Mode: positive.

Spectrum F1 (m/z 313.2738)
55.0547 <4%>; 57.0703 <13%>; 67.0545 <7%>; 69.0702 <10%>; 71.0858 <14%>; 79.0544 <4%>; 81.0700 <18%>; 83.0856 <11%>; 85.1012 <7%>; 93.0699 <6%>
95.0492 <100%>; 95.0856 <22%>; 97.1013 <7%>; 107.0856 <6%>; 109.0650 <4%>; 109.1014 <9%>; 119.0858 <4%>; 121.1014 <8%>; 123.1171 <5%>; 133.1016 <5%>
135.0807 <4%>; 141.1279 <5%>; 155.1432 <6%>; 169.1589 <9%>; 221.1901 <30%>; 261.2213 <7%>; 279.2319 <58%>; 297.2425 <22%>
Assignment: Ion C19H37O3+, likely [M+H]+ of C19H36O3; structure open. (p = 0.75). Elutes at 325 s.
Peak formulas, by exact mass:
- 55.0547: C4H7+
- 57.0703: C4H9+
- 67.0545: C5H7+
- 69.0702: C5H9+
- 71.0858: C5H11+
- 81.0700: C6H9+
- 83.0856: C6H11+
- 85.1012: C6H13+
- 93.0699: C7H9+
- 95.0492: C6H7O+
- 95.0856: C7H11+
- 97.1013: C7H13+
- 107.0856: C8H11+
- 109.0650: C7H9O+
- 109.1014: C8H13+
- 121.1014: C9H13+
- 123.1171: C9H15+
- 133.1016: C10H13+
- 135.0807: C9H11O+
- 141.1279: C9H17O+
- 155.1432: C10H19O+
- 169.1589: C11H21O+
- 261.2213: C18H29O+
- 279.2319: C18H31O2+
- 297.2425: C18H33O3+

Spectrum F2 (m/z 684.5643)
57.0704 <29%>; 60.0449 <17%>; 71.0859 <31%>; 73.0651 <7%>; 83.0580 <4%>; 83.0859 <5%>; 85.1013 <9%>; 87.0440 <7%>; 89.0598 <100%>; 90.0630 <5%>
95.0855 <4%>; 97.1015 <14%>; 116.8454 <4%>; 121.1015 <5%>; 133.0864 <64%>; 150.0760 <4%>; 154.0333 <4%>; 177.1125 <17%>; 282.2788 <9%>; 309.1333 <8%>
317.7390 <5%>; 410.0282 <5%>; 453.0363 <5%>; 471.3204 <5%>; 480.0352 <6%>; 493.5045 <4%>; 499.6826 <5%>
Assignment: [M+NH4]+ of C36H74O10; a weak lead is CCCCCCCCCCCCCCCCCCOCCOCCOCCOCCOCCOCCOCCOCCOCCO or something close to it. Class: Organooxygen compounds. (p = 0.59). Elutes at 371 s.
Peak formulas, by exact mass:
- 57.0704: C4H9+
- 71.0859: C5H11+
- 73.0651: C4H9O+
- 83.0859: C6H11+
- 85.1013: C6H13+
- 87.0440: C4H7O2+
- 95.0855: C7H11+
- 97.1015: C7H13+
- 121.1015: C9H13+
- 150.0760: C5H12NO4+
- 282.2788: C18H36NO+
Ranked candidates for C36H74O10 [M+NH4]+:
- CCCCCCCCCCCCCCCCCCOCCOCCOCCOCCOCCOCCOCCOCCOCCO, p=0.59
- none of these, p=0.41

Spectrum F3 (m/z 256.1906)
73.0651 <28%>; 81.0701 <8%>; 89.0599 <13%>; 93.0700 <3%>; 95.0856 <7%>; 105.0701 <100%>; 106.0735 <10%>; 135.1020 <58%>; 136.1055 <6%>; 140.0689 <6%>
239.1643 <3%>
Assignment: Ion C14H26NO3+, likely [M+NH4]+ of C14H22O3; structure open. Class: Benzene and substituted derivatives. (p = 0.89). Elutes at 262 s.
Peak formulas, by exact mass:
- 73.0651: C4H9O+
- 81.0701: C6H9+
- 95.0856: C7H11+
- 105.0701: C8H9+
- 135.1020: C6H15O3+
Ranked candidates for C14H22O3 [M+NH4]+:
- CCOCCOCCOC(C)c1ccccc1 (in silico), p=0.15
- none of these, p=0.85

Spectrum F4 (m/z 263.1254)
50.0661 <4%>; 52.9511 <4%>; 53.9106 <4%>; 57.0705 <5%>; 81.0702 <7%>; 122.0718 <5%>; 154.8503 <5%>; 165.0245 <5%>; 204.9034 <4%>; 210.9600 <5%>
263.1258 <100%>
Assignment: Best ion formula, uncertain: C13H20NaO4+. Another ion of the same compound would help confirm this. Elutes at 252 s.

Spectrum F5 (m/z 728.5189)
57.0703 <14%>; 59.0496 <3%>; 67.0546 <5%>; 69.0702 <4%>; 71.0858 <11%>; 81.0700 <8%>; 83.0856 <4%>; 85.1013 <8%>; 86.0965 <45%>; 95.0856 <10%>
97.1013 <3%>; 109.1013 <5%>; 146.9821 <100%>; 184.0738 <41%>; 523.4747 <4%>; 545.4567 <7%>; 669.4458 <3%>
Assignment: Best ion formula, uncertain: C38H76NNaO8P+. Class: Glycerophospholipids. (p = 0.57). Elutes at 336 s.
Peak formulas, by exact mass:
- 57.0703: C4H9+
- 67.0546: C5H7+
- 69.0702: C5H9+
- 71.0858: C5H11+
- 81.0700: C6H9+
- 85.1013: C6H13+
- 86.0965: C5H12N+
- 95.0856: C7H11+
- 109.1013: C8H13+
- 146.9821: C2H5NaO4P+
- 523.4747: C33H63O4+

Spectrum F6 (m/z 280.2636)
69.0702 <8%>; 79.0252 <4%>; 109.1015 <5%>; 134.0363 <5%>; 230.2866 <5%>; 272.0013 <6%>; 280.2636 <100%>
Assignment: Best ion formula, uncertain: C18H34NO+. Elutes at 368 s.

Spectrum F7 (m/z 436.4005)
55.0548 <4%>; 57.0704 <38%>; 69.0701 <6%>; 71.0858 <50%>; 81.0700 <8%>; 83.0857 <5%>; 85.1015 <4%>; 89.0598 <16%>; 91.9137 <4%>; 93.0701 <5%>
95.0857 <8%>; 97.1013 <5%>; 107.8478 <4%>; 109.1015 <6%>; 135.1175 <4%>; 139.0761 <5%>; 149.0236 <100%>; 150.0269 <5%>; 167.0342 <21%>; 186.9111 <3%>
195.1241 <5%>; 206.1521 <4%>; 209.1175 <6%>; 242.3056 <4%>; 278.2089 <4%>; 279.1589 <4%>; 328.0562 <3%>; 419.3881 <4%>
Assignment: Best ion formula, uncertain: C24H54NO5+. The call may need more than this one scan. Elutes at 357 s.

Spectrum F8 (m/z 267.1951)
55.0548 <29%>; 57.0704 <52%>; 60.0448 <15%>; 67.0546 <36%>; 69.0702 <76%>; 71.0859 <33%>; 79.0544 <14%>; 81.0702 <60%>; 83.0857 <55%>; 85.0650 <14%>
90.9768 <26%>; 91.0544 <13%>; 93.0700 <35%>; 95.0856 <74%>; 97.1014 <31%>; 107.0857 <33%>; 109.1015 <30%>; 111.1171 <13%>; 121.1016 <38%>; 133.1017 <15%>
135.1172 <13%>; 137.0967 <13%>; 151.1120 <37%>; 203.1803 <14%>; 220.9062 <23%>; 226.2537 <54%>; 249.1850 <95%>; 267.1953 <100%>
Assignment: Ion C16H27O3+, likely [M+H]+ of C16H26O3; structure open. (p = 0.78). Elutes at 279 s.
Peak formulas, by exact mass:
- 55.0548: C4H7+
- 57.0704: C4H9+
- 67.0546: C5H7+
- 69.0702: C5H9+
- 71.0859: C5H11+
- 79.0544: C6H7+
- 81.0702: C6H9+
- 83.0857: C6H11+
- 85.0650: C5H9O+
- 91.0544: C7H7+
- 93.0700: C7H9+
- 95.0856: C7H11+
- 97.1014: C7H13+
- 107.0857: C8H11+
- 109.1015: C8H13+
- 111.1171: C8H15+
- 121.1016: C9H13+
- 133.1017: C10H13+
- 135.1172: C10H15+
- 137.0967: C9H13O+
- 151.1120: C10H15O+
- 203.1803: C15H23+
- 249.1850: C16H25O2+
- 267.1953: C16H27O3+ (precursor)

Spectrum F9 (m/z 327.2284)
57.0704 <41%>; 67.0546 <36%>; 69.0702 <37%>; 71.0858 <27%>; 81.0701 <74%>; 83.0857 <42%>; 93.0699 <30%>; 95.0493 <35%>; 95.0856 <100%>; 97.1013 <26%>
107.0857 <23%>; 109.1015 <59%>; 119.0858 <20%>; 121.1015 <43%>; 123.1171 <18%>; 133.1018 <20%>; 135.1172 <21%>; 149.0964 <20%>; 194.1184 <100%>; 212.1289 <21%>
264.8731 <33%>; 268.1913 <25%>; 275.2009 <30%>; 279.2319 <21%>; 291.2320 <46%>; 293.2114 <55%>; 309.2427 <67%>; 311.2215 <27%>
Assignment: By mass alone: 149.0964 C10H13O+, 135.1172 C10H15+, 133.1018 C10H13+, 123.1171 C9H15+, 121.1015 C9H13+, 119.0858 C9H11+, 109.1015 C8H13+, 107.0857 C8H11+, 97.1013 C7H13+, 95.0856 C7H11+, 95.0493 C6H7O+, 93.0699 C7H9+, 83.0857 C6H11+, 81.0701 C6H9+, 71.0858 C5H11+, 69.0702 C5H9+, 67.0546 C5H7+, 57.0704 C4H9+. Formula candidates: C17H31N2O4+ (71% of fragment height). Elutes at 307 s.

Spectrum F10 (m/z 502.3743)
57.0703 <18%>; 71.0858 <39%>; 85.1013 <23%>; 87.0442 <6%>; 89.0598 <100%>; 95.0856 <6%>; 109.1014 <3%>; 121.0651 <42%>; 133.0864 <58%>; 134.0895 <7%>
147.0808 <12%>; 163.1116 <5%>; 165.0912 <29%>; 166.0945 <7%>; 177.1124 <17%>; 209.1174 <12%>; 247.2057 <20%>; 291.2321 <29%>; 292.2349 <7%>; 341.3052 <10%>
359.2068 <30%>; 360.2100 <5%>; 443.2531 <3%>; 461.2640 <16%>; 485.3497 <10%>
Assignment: [M+NH4]+ of C27H48O7; a weak lead is CCCCCCCCCc1ccc(OCCOCCOCCOCCOCCOCCO)cc1 or something close to it. Class: Benzene and substituted derivatives. (p = 0.51). Elutes at 324 s.
Peak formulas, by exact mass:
- 57.0703: C4H9+
- 71.0858: C5H11+
- 85.1013: C6H13+
- 87.0442: C4H7O2+
- 95.0856: C7H11+
- 121.0651: C8H9O+
- 147.0808: C10H11O+
- 163.1116: C11H15O+
- 165.0912: C10H13O2+
- 209.1174: C12H17O3+
- 247.2057: C17H27O+
- 341.3052: C21H41O3+
- 359.2068: C18H31O7+
- 485.3497: C27H49O7+
Ranked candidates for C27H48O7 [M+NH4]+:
- CCCCCCC(C)(C)c1ccc(OCCOCCOCCOCCOCCOCCO)cc1, p=0.21
- CCCCCCCCCc1ccc(OCCOCCOCCOCCOCCOCCO)cc1, p=0.14
- none of these, p=0.65

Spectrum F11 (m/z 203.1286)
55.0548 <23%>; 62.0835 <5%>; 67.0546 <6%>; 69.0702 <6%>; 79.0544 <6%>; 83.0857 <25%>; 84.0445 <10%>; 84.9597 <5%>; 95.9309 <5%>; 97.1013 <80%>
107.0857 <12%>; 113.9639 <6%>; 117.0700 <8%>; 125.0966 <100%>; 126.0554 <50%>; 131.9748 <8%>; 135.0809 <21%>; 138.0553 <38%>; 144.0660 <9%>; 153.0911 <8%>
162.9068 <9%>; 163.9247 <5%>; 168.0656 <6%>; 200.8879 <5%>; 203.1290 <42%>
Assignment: Ion C10H19O4+, likely [M+H]+ of C10H18O4; structure open. (p = 0.81). Elutes at 270 s.
Peak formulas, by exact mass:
- 55.0548: C4H7+
- 67.0546: C5H7+
- 69.0702: C5H9+
- 79.0544: C6H7+
- 83.0857: C6H11+
- 97.1013: C7H13+
- 107.0857: C8H11+
- 117.0700: C9H9+
- 125.0966: C8H13O+
- 135.0809: C9H11O+
- 153.0911: C9H13O2+
- 203.1290: C10H19O4+ (precursor)

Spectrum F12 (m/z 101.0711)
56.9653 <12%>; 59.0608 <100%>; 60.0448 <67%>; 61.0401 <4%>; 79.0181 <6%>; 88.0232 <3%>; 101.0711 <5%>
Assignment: Best ion formula, uncertain: C4H9N2O+. (p = 0.88). Elutes at 277 s.
Peak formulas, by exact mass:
- 59.0608: C2H7N2+
- 60.0448: C2H6NO+
- 101.0711: C4H9N2O+ (precursor)

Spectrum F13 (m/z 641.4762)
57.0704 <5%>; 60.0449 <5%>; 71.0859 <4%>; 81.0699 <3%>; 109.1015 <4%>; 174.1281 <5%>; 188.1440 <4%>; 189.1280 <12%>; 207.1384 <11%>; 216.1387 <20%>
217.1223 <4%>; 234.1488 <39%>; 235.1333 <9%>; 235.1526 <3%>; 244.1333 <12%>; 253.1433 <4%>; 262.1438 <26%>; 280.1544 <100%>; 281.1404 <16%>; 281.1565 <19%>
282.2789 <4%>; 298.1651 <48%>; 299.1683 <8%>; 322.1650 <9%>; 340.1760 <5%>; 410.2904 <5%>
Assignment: Best ion formula, uncertain: C35H65N2O8+. (p = 0.67). Elutes at 353 s.
Peak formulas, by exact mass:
- 57.0704: C4H9+
- 60.0449: C2H6NO+
- 109.1015: C8H13+
- 174.1281: C12H16N+
- 189.1280: C13H17O+
- 207.1384: C13H19O2+
- 216.1387: C14H18NO+
- 234.1488: C14H20NO2+
- 235.1333: C14H19O3+
- 244.1333: C15H18NO2+
- 253.1433: C14H21O4+
- 262.1438: C15H20NO3+
- 280.1544: C15H22NO4+
- 281.1404: C18H19NO2+•
- 282.2789: C18H36NO+
- 298.1651: C15H24NO5+
- 322.1650: C17H24NO5+
- 340.1760: C17H26NO6+
- 410.2904: C23H40NO5+

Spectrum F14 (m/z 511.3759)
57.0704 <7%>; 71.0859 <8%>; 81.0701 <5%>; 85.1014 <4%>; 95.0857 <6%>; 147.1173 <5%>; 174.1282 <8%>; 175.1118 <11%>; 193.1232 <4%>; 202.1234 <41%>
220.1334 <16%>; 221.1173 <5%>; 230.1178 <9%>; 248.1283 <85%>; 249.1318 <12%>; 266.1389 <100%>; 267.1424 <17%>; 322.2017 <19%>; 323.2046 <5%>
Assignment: By mass alone: 174.1282 C12H16N+, 95.0857 C7H11+, 81.0701 C6H9+, 71.0859 C5H11+, 57.0704 C4H9+. Formula candidates: C28H51N2O6+ (84% of fragment height). Elutes at 344 s.

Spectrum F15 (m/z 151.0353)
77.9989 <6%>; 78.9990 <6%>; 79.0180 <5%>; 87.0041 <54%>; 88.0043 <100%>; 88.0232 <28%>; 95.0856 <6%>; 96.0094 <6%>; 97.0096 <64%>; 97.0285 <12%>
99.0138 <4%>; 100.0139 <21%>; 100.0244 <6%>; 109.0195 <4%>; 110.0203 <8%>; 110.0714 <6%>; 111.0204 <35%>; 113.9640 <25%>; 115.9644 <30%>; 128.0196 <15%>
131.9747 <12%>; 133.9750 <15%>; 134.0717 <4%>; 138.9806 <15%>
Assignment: By mass alone: 97.0285 C5H5O2+. Elutes at 275 s.

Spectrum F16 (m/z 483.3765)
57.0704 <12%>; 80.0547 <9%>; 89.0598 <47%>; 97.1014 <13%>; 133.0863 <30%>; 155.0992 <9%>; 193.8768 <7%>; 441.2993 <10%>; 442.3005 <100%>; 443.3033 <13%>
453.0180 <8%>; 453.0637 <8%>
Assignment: By mass alone: 133.0863 C6H13O3+, 97.1014 C7H13+, 89.0598 C4H9O2+, 57.0704 C4H9+. Elutes at 368 s.

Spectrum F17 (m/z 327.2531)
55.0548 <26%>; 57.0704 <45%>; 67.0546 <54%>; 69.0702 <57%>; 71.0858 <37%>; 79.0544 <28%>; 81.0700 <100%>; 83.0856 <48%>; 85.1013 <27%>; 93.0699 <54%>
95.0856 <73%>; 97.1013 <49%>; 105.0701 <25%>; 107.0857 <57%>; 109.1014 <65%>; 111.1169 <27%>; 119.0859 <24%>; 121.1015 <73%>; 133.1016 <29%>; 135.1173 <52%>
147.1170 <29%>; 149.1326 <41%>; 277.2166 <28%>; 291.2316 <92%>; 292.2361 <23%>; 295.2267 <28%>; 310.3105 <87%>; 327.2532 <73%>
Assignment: Best ion formula, uncertain: C19H35O4+. (p = 0.80). Elutes at 318 s.
Peak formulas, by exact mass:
- 55.0548: C4H7+
- 57.0704: C4H9+
- 67.0546: C5H7+
- 69.0702: C5H9+
- 71.0858: C5H11+
- 79.0544: C6H7+
- 81.0700: C6H9+
- 83.0856: C6H11+
- 85.1013: C6H13+
- 93.0699: C7H9+
- 95.0856: C7H11+
- 97.1013: C7H13+
- 105.0701: C8H9+
- 107.0857: C8H11+
- 109.1014: C8H13+
- 111.1169: C8H15+
- 119.0859: C9H11+
- 121.1015: C9H13+
- 133.1016: C10H13+
- 135.1173: C10H15+
- 147.1170: C11H15+
- 149.1326: C11H17+
- 277.2166: C18H29O2+
- 291.2316: C19H31O2+
- 295.2267: C18H31O3+
- 327.2532: C19H35O4+ (precursor)

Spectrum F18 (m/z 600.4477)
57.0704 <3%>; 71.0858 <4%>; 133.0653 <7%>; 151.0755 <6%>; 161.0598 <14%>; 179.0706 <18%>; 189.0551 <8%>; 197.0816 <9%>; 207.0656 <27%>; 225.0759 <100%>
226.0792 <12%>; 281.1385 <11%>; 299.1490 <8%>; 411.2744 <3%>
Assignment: Ion C33H62NO8+, likely [M+NH4]+ of C33H58O8; structure open. Class: Carboxylic acids and derivatives. (p = 0.82). Elutes at 368 s.
Peak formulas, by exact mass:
- 71.0858: C5H11+
- 133.0653: C9H9O+
- 151.0755: C9H11O2+
- 161.0598: C10H9O2+
- 179.0706: C10H11O3+
- 189.0551: C11H9O3+
- 197.0816: C10H13O4+
- 207.0656: C11H11O4+
- 225.0759: C11H13O5+
- 281.1385: C15H21O5+
- 299.1490: C15H23O6+

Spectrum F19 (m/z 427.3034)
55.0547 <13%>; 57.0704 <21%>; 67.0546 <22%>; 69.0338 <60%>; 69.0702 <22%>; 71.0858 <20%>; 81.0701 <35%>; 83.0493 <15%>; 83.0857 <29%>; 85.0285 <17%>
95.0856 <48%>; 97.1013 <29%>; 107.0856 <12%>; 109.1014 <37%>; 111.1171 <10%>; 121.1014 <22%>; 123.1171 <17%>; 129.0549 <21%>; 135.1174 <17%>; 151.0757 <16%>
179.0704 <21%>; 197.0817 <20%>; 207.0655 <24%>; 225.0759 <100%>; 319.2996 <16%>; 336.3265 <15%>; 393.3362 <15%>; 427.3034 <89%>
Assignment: By mass alone: 135.1174 C10H15+, 129.0549 C6H9O3+, 123.1171 C9H15+, 121.1014 C9H13+, 111.1171 C8H15+, 109.1014 C8H13+, 107.0856 C8H11+, 97.1013 C7H13+, 95.0856 C7H11+, 85.0285 C4H5O2+, 83.0857 C6H11+, 83.0493 C5H7O+, 81.0701 C6H9+, 71.0858 C5H11+, 69.0702 C5H9+, 69.0338 C4H5O+, 67.0546 C5H7+, 57.0704 C4H9+, 55.0547 C4H7+. Elutes at 333 s.

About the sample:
Organism or sample type: Mus musculus
Acquired on: Q Exactive
Material: blood plasma
Time: 10 weeks
Project: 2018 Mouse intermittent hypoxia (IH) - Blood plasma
